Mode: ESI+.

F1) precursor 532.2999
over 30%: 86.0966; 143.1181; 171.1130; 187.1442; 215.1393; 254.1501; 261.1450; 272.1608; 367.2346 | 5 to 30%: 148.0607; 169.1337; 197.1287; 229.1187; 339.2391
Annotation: Low-mass fragments fit 171.1130 C8H15N2O2+, 143.1181 C7H15N2O+, 86.0966 C5H12N+. Possible markers: 86.0966 (leucine or isoleucine immonium). Formula candidates: C23H42N5O9+, score 0.11. Elutes at 127 s.

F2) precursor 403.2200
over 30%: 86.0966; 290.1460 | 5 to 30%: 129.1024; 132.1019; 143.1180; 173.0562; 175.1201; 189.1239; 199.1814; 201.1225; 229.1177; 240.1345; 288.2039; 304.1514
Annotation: Low-mass fragments fit 132.1019 C6H14NO2+, 129.1024 C6H13N2O+, 86.0966 C5H12N+. Possible markers: 86.0966 (leucine or isoleucine immonium). Elutes at 105 s.

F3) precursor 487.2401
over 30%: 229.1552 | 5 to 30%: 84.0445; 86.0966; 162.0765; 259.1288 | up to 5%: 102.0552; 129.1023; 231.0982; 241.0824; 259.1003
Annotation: Tentative composition C21H35N4O9+. This scan alone may not settle the call. Confidence 0.72. Elutes at 111 s.

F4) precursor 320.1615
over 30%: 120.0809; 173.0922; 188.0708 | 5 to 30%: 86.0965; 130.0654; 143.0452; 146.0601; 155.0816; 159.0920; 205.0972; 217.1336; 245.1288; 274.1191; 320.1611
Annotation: Losses from the precursor: C2H6O to 274.1191. Tentative composition C16H22N3O4+. Confidence 0.59. Elutes at 115 s.
Ranked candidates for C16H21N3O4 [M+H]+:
  Pro-Gly-Phe, O=C(CNC(=O)C1CCCN1)NC(Cc1ccccc1)C(=O)O: 14%
  other: 86%

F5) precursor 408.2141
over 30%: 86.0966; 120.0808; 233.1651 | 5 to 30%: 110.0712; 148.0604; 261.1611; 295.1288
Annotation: Likely formula C20H29N3O6 ([M+H]+, ion C20H30N3O6+). Confidence 1.00. Elutes at 120 s.
Ranked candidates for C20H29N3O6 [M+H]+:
  Leu-Phe-Glu, CC(C)CC(N)C(=O)NC(Cc1ccccc1)C(=O)NC(CCC(=O)O)C(=O)O: 28%
  Ile-Phe-Glu, CCC(C)C(N)C(=O)NC(Cc1ccccc1)C(=O)NC(CCC(=O)O)C(=O)O: 17%
  other: 55%

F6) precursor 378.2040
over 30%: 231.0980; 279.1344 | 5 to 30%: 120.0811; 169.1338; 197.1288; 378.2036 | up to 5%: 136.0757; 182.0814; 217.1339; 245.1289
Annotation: [M+H]+ of C19H27N3O5; a weak lead is Val-Pro-Tyr, CC(C)C(N)C(=O)N1CCCC1C(=O)NC(Cc1ccc(O)cc1)C(=O)O or something close to it. Likely class: Carboxylic acids and derivatives. Confidence 0.67. Elutes at 108 s.
Ranked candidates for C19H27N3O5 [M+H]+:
  Val-Pro-Tyr, CC(C)C(N)C(=O)N1CCCC1C(=O)NC(Cc1ccc(O)cc1)C(=O)O: 67%
  other: 33%

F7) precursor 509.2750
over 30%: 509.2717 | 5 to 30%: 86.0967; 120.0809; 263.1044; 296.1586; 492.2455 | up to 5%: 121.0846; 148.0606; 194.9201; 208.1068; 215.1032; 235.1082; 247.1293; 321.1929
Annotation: Low-mass fragments fit 148.0606 C5H10NO4+, 120.0809 C8H10N+, 86.0967 C5H12N+. Possible markers: 120.0809 (phenylalanine immonium), 86.0967 (leucine or isoleucine immonium). Elutes at 127 s.

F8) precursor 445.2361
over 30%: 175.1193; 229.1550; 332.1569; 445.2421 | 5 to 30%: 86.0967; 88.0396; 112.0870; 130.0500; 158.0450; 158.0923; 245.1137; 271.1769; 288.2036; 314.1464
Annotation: Low-mass fragments fit 158.0450 C6H8NO4+, 112.0870 C5H10N3+, 86.0967 C5H12N+. Possible markers: 86.0967 (leucine or isoleucine immonium). Elutes at 108 s.

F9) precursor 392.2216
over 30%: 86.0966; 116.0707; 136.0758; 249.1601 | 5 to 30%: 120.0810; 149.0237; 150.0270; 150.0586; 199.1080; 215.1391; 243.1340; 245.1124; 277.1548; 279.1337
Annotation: Low-mass fragments fit 136.0758 C8H10NO+, 116.0707 C5H10NO2+, 86.0966 C5H12N+. Possible markers: 136.0758 (tyrosine immonium), 86.0966 (leucine or isoleucine immonium). Formula candidates: C17H34N3O5S+, score 0.48. Elutes at 119 s.

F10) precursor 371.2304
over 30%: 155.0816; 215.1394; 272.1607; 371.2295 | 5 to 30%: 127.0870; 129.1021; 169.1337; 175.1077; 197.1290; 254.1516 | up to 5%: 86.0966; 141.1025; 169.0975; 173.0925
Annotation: Likely formula C17H30N4O5 ([M+H]+, ion C17H31N4O5+). Likely class: Polypeptides. Confidence 0.90. Elutes at 111 s.
Ranked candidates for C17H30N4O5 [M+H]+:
  CC(C)C(N)C(=O)NCC(=O)N1CCCC1C(=O)NC(C(=O)O)C(C)C (in silico): 13%
  CC(C)C(N)C(=O)N1CCCC1C(=O)NCC(=O)NC(C(=O)O)C(C)C: 12%
  other: 75%

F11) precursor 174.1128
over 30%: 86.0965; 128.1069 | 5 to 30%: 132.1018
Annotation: Losses from the precursor: C2H2O to 132.1018, CH2O2 to 128.1069. [M+H]+ of C8H15NO3; a weak lead is N-acetyl-l-leucine, CC(=O)NC(CC(C)C)C(=O)O or something close to it. Likely class: Carboxylic acids and derivatives. Confidence 0.63. Elutes at 113 s.
Ranked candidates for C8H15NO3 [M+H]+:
  N-acetyl-l-leucine, CC(=O)NC(CC(C)C)C(=O)O: 63%
  N-Acetyl-allo-isoleucine, CCC(C)C(NC(C)=O)C(=O)O: 6%
  N-acetyl-d-norleucine, CCCCC(NC(C)=O)C(=O)O: 6%
  other: 25%

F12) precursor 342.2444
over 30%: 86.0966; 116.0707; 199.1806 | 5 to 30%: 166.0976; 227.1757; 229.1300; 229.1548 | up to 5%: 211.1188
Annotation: Low-mass fragments fit 116.0707 C5H10NO2+, 86.0966 C5H12N+. Possible markers: 86.0966 (leucine or isoleucine immonium). Elutes at 130 s.

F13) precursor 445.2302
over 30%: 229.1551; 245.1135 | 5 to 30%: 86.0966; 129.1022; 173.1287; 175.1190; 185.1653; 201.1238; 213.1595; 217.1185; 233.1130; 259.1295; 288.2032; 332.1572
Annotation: Tentative composition C19H33N4O8+. This ion alone may not settle the call. Confidence 0.57. Elutes at 105 s.

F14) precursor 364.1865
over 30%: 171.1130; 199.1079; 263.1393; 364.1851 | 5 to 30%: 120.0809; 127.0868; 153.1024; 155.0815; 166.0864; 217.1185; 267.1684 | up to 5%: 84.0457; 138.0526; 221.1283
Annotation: Likely Thr-Pro-Phe, CC(O)C(N)C(=O)N1CCCC1C(=O)NC(Cc1ccccc1)C(=O)O or a close isomer (C18H25N3O5, [M+H]+). Likely class: Polypeptides. Confidence 0.76. Elutes at 123 s.
Ranked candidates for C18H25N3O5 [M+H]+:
  Thr-Pro-Phe, CC(O)C(N)C(=O)N1CCCC1C(=O)NC(Cc1ccccc1)C(=O)O: 76%
  other: 24%

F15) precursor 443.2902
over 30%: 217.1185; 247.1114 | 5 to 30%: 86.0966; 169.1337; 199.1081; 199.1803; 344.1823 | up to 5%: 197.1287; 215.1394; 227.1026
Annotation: Low-mass fragments fit 169.1337 C9H17N2O+, 86.0966 C5H12N+. Possible markers: 86.0966 (leucine or isoleucine immonium). Formula candidates: C26H39N2O4+, score 0.15. Elutes at 117 s.

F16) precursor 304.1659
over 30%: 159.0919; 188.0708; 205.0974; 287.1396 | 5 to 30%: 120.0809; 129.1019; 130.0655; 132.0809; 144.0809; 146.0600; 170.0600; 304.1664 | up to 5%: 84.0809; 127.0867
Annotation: Losses from the precursor: NH3 to 287.1396. Likely Val-trp, CC(C)C(N)C(=O)NC(Cc1c[nH]c2ccccc12)C(=O)O or a close isomer (C16H21N3O3, [M+H]+). Likely class: Carboxylic acids and derivatives. Confidence 0.75. Elutes at 132 s.
Ranked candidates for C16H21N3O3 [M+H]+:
  Val-trp, CC(C)C(N)C(=O)NC(Cc1c[nH]c2ccccc12)C(=O)O: 25%
  tryptophylvaline, CC(C)C(NC(=O)C(N)Cc1c[nH]c2ccccc12)C(=O)O: 9%
  other: 66%

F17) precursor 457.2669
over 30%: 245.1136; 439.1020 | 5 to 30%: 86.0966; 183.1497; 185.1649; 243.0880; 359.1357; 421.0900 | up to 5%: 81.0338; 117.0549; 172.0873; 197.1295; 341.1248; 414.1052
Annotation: Tentative composition C21H37N4O7+. Confidence 0.69. Elutes at 109 s.

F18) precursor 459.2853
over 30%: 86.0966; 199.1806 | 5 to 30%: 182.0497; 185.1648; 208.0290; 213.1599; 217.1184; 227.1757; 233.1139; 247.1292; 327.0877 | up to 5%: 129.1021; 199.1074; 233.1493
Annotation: Low-mass fragments fit 86.0966 C5H12N+. Possible markers: 86.0966 (leucine or isoleucine immonium). Formula candidates: C26H39N2O5+, score 0.38. Elutes at 123 s.

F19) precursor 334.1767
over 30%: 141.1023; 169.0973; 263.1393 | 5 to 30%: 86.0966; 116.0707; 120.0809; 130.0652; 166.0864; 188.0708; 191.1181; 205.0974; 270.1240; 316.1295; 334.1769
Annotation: Likely Ala-Pro-Phe, CC(N)C(=O)N1CCCC1C(=O)NC(Cc1ccccc1)C(=O)O or a close isomer (C17H23N3O4, [M+H]+). Confidence 0.73. Elutes at 122 s.
Ranked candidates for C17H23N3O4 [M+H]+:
  Ala-Pro-Phe, CC(N)C(=O)N1CCCC1C(=O)NC(Cc1ccccc1)C(=O)O: 73%
  other: 27%

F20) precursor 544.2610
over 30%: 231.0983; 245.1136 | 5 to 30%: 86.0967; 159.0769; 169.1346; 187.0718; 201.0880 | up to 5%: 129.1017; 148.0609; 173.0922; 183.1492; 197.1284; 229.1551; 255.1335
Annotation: Tentative composition C23H38N5O10+. Confidence 0.74. Elutes at 110 s.

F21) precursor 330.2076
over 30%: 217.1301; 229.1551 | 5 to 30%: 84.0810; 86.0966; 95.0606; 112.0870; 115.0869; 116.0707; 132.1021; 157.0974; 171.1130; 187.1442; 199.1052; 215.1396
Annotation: Low-mass fragments fit 132.1021 C6H14NO2+, 116.0707 C5H10NO2+, 86.0966 C5H12N+. Possible markers: 86.0966 (leucine or isoleucine immonium). Elutes at 104 s.

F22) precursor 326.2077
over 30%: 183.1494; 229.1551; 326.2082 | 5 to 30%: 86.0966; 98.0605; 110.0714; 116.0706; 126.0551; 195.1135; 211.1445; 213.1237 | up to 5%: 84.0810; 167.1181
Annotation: [M+H]+ of C16H27N3O4; a weak lead is Pro-Pro-Ile, CCC(C)C(NC(=O)C1CCCN1C(=O)C1CCCN1)C(=O)O or something close to it. Likely class: Polypeptides. Confidence 0.51. Elutes at 106 s.
Ranked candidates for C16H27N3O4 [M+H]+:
  Pro-Ile-Pro, CCC(C)C(NC(=O)C1CCCN1)C(=O)N1CCCC1C(=O)O: 20%
  Pro-Pro-Ile, CCC(C)C(NC(=O)C1CCCN1C(=O)C1CCCN1)C(=O)O: 11%
  Pro-Leu-Pro, CC(C)CC(NC(=O)C1CCCN1)C(=O)N1CCCC1C(=O)O: 8%
  Pro-Pro-Leu, CC(C)CC(NC(=O)C1CCCN1C(=O)C1CCCN1)C(=O)O: 5%
  other: 56%

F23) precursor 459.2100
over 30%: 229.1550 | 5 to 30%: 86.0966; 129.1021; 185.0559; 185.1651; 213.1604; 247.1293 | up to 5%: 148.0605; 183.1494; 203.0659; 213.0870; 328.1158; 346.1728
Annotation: Low-mass fragments fit 129.1021 C6H13N2O+, 86.0966 C5H12N+. Elutes at 111 s.

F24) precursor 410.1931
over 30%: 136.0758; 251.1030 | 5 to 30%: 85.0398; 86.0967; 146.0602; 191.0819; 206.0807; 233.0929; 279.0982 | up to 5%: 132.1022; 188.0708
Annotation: [M+H]+ of C19H27N3O7; a weak lead is Asp-Tyr-Ile, CCC(C)C(NC(=O)C(Cc1ccc(O)cc1)NC(=O)C(N)CC(=O)O)C(=O)O or something close to it. Likely class: Polypeptides. Confidence 0.52. Elutes at 133 s.
Ranked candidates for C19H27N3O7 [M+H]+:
  Asp-Tyr-Leu, CC(C)CC(NC(=O)C(Cc1ccc(O)cc1)NC(=O)C(N)CC(=O)O)C(=O)O: 27%
  Asp-Tyr-Ile, CCC(C)C(NC(=O)C(Cc1ccc(O)cc1)NC(=O)C(N)CC(=O)O)C(=O)O: 17%
  other: 56%

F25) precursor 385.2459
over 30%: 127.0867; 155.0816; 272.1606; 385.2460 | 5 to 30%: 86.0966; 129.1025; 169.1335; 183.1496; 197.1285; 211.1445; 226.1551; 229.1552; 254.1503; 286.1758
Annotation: Likely formula C18H32N4O5 ([M+H]+, ion C18H33N4O5+). Likely class: Polypeptides. Confidence 0.75. Elutes at 130 s.

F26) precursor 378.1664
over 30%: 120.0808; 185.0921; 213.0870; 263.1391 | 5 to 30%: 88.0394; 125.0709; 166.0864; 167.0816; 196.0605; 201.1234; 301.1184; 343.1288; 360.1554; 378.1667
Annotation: Losses from the precursor: H2O + NH3 to 343.1288. [M+H]+ of C18H23N3O6; a weak lead is Asp-Pro-Phe, NC(CC(=O)O)C(=O)N1CCCC1C(=O)NC(Cc1ccccc1)C(=O)O or something close to it. Confidence 0.54. Elutes at 124 s.
Ranked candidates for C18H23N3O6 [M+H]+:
  Asp-Pro-Phe, NC(CC(=O)O)C(=O)N1CCCC1C(=O)NC(Cc1ccccc1)C(=O)O: 54%
  other: 46%

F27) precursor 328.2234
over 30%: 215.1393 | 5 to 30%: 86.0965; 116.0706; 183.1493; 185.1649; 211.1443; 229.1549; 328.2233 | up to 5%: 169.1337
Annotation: [M+H]+ of C16H29N3O4; a weak lead is Ile-Pro-Val, CCC(C)C(N)C(=O)N1CCCC1C(=O)NC(C(=O)O)C(C)C or something close to it. Confidence 0.51. Elutes at 116 s.
Ranked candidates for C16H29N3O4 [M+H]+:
  CCC(C)C(NC(=O)C1CCCN1C(=O)C(N)C(C)C)C(=O)O: 24%
  Diprotin B, CC(C)CC(NC(=O)C1CCCN1C(=O)C(N)C(C)C)C(=O)O: 17%
  Ile-Pro-Val, CCC(C)C(N)C(=O)N1CCCC1C(=O)NC(C(=O)O)C(C)C: 7%
  other: 52%

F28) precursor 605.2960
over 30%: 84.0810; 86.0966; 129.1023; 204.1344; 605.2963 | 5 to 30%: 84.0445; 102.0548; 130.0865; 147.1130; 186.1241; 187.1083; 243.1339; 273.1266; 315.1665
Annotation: Likely formula C25H44N6O9S ([M+H]+, ion C25H45N6O9S+). Likely class: Polypeptides. Confidence 0.81. Elutes at 126 s.

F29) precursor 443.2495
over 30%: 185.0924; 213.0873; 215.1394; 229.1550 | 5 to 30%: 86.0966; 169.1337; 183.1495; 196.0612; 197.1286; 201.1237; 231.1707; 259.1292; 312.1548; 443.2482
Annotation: Likely formula C20H34N4O7 ([M+H]+, ion C20H35N4O7+). Confidence 0.84. Elutes at 129 s.

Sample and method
Source: Bacillus subtilis
MS platform: Q Exactive
Study: Bacillus-Fungus interaction IV
Tags: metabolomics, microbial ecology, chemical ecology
